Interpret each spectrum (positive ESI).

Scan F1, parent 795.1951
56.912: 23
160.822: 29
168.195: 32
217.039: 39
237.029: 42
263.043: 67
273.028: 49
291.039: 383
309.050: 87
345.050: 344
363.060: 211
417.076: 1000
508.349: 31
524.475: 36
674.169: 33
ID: C30H44KO22+; most likely C30H44O22 as [M+K]+. No structure assigned. Another ion of the same compound would help confirm this. tR 6.9 min.

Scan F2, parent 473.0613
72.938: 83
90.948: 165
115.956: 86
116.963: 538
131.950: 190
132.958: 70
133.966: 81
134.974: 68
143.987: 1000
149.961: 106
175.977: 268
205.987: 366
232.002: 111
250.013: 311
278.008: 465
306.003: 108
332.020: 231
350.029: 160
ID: Reads as inorganic or metal-containing ion. tR 6.8 min.

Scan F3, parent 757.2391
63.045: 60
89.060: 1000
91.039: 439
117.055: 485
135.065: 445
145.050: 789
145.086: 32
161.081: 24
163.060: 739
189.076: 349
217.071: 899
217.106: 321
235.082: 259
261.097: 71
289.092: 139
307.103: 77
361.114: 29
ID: Best ion formula, uncertain: C30H45O22+. Another ion of the same compound would help confirm this. tR 6.9 min.
Peak assignments: 307.103 C12H19O9+; 289.092 C12H17O8+; 261.097 C11H17O7+; 235.082 C9H15O7+; 217.071 C9H13O6+; 189.076 C8H13O5+; 163.060 C6H11O5+; 145.050 C6H9O4+; 135.065 C5H11O4+; 117.055 C5H9O3+; 91.039 C3H7O3+; 89.060 C4H9O2+; 63.045 C2H7O2+

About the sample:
MS platform: Q Exactive
Method: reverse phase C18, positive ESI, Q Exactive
Material: Pickles
Extract: methanol-water 1:1
Dataset: Burger ingredients common human diet
Keywords: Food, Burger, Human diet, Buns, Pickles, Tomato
